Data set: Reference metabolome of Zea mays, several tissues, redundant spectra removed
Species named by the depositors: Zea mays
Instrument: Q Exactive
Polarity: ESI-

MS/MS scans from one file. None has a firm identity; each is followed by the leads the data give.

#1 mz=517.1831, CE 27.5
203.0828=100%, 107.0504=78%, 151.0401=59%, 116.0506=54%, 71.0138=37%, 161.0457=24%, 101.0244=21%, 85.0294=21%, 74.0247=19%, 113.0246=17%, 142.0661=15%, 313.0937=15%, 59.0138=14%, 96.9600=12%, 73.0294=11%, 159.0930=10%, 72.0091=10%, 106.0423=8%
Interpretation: Formula candidates: C26H33N2O5S2- (score 0.54, explains 100%); C25H29N2O10- (score 0.41, explains 92%). The first would be C26H34N2O5S2 as [M-H]-. Under C26H33N2O5S2-: assigned ions: 313.0937 C15H21O3S2-, 203.0828 C11H11N2O2-, 159.0930 C10H11N2-, 151.0401 C8H7O3-, 142.0661 C10H8N-, 116.0506 C8H6N-, 113.0246 C5H5O3-, 107.0504 C7H7O-, 101.0244 C4H5O3-, 96.9600 HO4S-, 85.0294 C4H5O2-, 74.0247 C2H4NO2-, 73.0294 C3H5O2-, 72.0091 C2H2NO2-, 71.0138 C3H3O2-, 59.0138 C2H3O2-. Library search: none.

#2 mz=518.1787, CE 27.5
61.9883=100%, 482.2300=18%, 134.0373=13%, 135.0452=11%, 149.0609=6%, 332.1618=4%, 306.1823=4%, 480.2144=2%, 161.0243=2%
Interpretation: Formula candidates: C22H33NO11P- (score 0.40, explains 82%). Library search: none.

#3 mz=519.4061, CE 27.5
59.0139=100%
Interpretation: Ion formula probably C32H55O5-. Confidence 0.65.
Peak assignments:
59.0139 C2H3O2-

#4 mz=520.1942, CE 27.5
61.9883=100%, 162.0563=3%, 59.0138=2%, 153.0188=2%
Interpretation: Formula candidates: C24H30N3O10- (score 0.08, explains 94%). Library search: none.

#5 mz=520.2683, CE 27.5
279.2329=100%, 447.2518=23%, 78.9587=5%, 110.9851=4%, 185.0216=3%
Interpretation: A weak lead: LPS 18:2, C24H44NO9P, [M-H]-. Confidence 0.61.
Peak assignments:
78.9587 O3P-
279.2329 C18H31O2-
447.2518 C22H40O7P- (loss of C2H3NO2)

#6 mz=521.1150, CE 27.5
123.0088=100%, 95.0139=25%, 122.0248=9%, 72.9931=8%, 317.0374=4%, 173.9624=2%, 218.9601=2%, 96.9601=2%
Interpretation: Small ions: 95.0139 C5H3O2-, 72.9931 C2HO3-. Formula candidates: C24H26ClN2O7S- (score 0.11, explains 100%). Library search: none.

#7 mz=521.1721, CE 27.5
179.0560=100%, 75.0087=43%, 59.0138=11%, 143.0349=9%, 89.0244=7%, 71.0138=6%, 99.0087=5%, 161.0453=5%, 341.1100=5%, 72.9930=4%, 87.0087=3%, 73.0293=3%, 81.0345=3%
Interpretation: Ion formula probably C18H33O17-. Confidence 0.67.
Peak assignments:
59.0138 C2H3O2-
71.0138 C3H3O2-
75.0087 C2H3O3-
89.0244 C3H5O3-
99.0087 C4H3O3-
143.0349 C6H7O4-
161.0453 C6H9O5-
179.0560 C6H11O6-

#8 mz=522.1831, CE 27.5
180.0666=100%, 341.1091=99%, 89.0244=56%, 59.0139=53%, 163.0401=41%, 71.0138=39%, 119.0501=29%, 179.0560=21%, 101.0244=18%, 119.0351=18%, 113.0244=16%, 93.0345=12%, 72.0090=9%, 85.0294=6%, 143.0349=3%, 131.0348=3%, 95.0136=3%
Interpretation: Formula candidates: C21H32NO14- (score 0.90, explains 100%); C22H36NO9S2- (score 0.09, explains 100%). Under C21H32NO14-: main product ions: 341.1091 C12H21O11-, 180.0666 C9H10NO3-, 179.0560 C6H11O6-, 163.0401 C9H7O3-, 119.0501 C8H7O-, 119.0351 C4H7O4-, 113.0244 C5H5O3-, 101.0244 C4H5O3-, 93.0345 C6H5O-, 89.0244 C3H5O3-, 85.0294 C4H5O2-, 72.0090 C2H2NO2-, 71.0138 C3H3O2-, 59.0139 C2H3O2-. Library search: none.

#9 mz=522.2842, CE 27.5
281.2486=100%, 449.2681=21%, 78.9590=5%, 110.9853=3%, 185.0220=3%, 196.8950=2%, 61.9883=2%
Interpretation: Probably LPS 18:1, C24H46NO9P, as [M-H]-. Confidence 0.72.
Peak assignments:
78.9590 O3P-
281.2486 C18H33O2-
449.2681 C22H42O7P- (loss of C2H3NO2)

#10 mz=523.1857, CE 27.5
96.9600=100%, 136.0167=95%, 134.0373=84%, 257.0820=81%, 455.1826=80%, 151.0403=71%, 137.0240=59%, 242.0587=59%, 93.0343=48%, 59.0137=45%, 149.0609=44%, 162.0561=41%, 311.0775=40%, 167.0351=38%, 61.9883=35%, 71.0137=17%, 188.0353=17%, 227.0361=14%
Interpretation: Small ions: 93.0343 C6H5O-, 71.0137 C3H3O2-, 59.0137 C2H3O2-. Possible markers: 93.0343 (phenolate). No confident formula. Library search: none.

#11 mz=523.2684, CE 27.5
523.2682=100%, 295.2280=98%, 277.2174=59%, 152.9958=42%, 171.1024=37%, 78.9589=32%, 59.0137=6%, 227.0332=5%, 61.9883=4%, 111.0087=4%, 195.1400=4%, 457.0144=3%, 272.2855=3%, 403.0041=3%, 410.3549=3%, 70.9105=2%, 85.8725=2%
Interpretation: Ion C24H44O10P-, likely [M-H]- of C24H45O10P; structure open. Class: Glycerophospholipids. Confidence 0.96.
Peak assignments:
59.0137 C2H3O2-
78.9589 O3P-
111.0087 C5H3O3-
152.9958 C3H6O5P-
171.1024 C9H15O3-
227.0332 C6H12O7P-
277.2174 C18H29O2-
295.2280 C18H31O3-
523.2682 C24H44O10P- precursor

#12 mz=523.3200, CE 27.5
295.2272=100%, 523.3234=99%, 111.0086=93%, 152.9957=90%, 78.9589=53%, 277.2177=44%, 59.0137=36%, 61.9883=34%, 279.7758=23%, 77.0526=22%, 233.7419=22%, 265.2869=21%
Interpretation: Formula candidates: C29H48O6P- (score 0.78, explains 73%). Under C29H48O6P-: assigned ions: 295.2272 C18H31O3-, 277.2177 C18H29O2-, 152.9957 C3H6O5P-, 111.0086 C5H3O3-, 78.9589 O3P-, 59.0137 C2H3O2-. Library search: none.

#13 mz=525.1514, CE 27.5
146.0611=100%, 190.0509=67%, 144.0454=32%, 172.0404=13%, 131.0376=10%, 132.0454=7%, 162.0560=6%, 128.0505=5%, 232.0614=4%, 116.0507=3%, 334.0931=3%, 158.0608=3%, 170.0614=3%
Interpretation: Formula candidates: C26H25N2O10- (score 0.69, explains 100%). The first would be C26H26N2O10 as [M-H]-. Under C26H25N2O10-: fragment formulas: 232.0614 C12H10NO4-, 190.0509 C10H8NO3-, 172.0404 C10H6NO2-, 162.0560 C9H8NO2-, 146.0611 C9H8NO-, 144.0454 C9H6NO-, 132.0454 C8H6NO-, 128.0505 C9H6N-. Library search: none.

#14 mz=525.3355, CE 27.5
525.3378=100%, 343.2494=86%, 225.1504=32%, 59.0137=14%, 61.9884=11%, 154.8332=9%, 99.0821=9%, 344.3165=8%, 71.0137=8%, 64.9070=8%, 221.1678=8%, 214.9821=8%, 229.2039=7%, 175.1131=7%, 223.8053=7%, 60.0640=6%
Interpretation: Small ions: 71.0137 C3H3O2-, 59.0137 C2H3O2-. No confident formula. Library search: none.

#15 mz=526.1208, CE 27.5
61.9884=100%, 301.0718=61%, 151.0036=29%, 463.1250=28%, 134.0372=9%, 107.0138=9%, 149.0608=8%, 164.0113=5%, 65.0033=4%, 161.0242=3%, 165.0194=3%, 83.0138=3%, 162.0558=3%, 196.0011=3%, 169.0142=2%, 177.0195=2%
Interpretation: Formula candidates: C22H24NO14- (score 0.84, explains 98%). Under C22H24NO14-: main product ions: 301.0718 C16H13O6-, 149.0608 C9H9O2-. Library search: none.

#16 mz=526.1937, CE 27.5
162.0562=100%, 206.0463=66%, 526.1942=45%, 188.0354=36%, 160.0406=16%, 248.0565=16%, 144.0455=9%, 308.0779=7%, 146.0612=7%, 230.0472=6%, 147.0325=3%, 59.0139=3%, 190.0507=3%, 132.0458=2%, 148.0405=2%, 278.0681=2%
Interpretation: No confident formula. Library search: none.

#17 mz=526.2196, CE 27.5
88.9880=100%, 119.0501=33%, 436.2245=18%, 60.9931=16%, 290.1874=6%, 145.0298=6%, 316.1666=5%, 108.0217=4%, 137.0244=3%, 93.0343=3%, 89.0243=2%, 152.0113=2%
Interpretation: Formula candidates: C27H32N3O8- (score 0.56, explains 92%). The first would be C27H33N3O8 as [M-H]-. Under C27H32N3O8-: peaks explained: 436.2245 C25H30N3O4-, 316.1666 C17H22N3O3-, 290.1874 C16H24N3O2-, 145.0298 C9H5O2-, 119.0501 C8H7O-, 88.9880 C2HO4-, 60.9931 CHO3-. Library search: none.

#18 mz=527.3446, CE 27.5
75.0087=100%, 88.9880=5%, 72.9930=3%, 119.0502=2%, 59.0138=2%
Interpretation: Small ions: 75.0087 C2H3O3-. Formula candidates: C25H51O11- (score 0.32, explains 93%). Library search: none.

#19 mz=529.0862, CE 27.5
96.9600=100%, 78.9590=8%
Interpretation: Likely inorganic or metal-containing ion. Confidence 0.80.

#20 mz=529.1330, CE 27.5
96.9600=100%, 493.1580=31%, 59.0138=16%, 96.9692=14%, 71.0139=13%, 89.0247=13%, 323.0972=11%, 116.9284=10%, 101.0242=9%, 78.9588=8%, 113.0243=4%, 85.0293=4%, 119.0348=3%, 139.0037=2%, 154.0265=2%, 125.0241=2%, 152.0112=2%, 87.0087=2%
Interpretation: Small ions: 101.0242 C4H5O3-, 89.0247 C3H5O3-, 71.0139 C3H3O2-, 59.0138 C2H3O2-. No confident formula. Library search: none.

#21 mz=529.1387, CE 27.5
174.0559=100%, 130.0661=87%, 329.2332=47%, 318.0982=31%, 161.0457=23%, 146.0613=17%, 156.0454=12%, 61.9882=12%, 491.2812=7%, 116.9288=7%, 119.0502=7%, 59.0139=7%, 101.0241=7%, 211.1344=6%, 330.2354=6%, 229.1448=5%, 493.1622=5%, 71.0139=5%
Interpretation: Small ions: 161.0457 C6H9O5-, 130.0661 C9H8N-, 101.0241 C4H5O3-, 71.0139 C3H3O2-, 59.0139 C2H3O2-. Possible markers: 161.0457 (hexose fragment). No confident formula. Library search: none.

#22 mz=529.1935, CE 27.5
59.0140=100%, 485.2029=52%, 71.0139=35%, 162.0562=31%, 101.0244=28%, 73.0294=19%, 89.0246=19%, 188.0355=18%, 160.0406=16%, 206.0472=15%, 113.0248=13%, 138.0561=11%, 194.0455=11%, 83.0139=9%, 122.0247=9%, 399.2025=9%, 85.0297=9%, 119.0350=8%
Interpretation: Ion C24H33O13-, likely [M-H]- of C24H34O13; structure open. Confidence 0.89.
Peak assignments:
59.0140 C2H3O2-
71.0139 C3H3O2-
73.0294 C3H5O2-
83.0139 C4H3O2-
85.0297 C4H5O2-
89.0246 C3H5O3-
101.0244 C4H5O3-
113.0248 C5H5O3-
119.0350 C4H7O4-
399.2025 C20H31O8-
485.2029 C23H33O11- (loss of CO2)

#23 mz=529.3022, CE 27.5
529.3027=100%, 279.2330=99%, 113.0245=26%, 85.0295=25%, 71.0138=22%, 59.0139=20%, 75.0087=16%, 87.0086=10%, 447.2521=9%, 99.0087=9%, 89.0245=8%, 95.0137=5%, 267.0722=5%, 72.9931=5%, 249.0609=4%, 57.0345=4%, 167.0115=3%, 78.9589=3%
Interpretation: Tentatively CCCCCC=CCC=CCCCCCCCC(=O)OCC(O)COC1OC(C(=O)O)C(O)C(O)C1O or a related isomer (C27H46O10, [M-H]-). Class: Fatty Acyls. Confidence 0.51.
Candidates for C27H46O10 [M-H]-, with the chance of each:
CCCCCC=CCC=CCCCCCCCC(=O)OCC(O)COC1OC(C(=O)O)C(O)C(O)C1O (37%)
something else (63%)
Peak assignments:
59.0139 C2H3O2-
71.0138 C3H3O2-
72.9931 C2HO3-
75.0087 C2H3O3-
85.0295 C4H5O2-
87.0086 C3H3O3-
89.0245 C3H5O3-
95.0137 C5H3O2-
99.0087 C4H3O3-
113.0245 C5H5O3-
249.0609 C9H13O8-
267.0722 C9H15O9-
279.2330 C18H31O2-
529.3027 C27H45O10- precursor

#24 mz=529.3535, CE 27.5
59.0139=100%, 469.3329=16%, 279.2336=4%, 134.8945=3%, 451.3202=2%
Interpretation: Ion formula probably C32H49O6-. Confidence 0.61.
Peak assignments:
59.0139 C2H3O2-
469.3329 C30H45O4- (loss of C2H4O2)

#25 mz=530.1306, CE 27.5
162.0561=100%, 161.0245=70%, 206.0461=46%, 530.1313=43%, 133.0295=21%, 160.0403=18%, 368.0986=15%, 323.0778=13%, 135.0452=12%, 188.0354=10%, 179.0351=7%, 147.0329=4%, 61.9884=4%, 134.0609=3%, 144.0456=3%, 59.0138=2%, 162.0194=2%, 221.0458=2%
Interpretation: Formula candidates: C25H24NO12- (score 0.87, explains 100%). The first would be C25H25NO12 as [M-H]-. Under C25H24NO12-: peaks explained: 368.0986 C16H18NO9-, 323.0778 C15H15O8-, 206.0461 C10H8NO4-, 188.0354 C10H6NO3-, 179.0351 C9H7O4-, 162.0561 C9H8NO2-, 161.0245 C9H5O3-, 160.0403 C9H6NO2-, 135.0452 C8H7O2-, 133.0295 C8H5O2-. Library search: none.
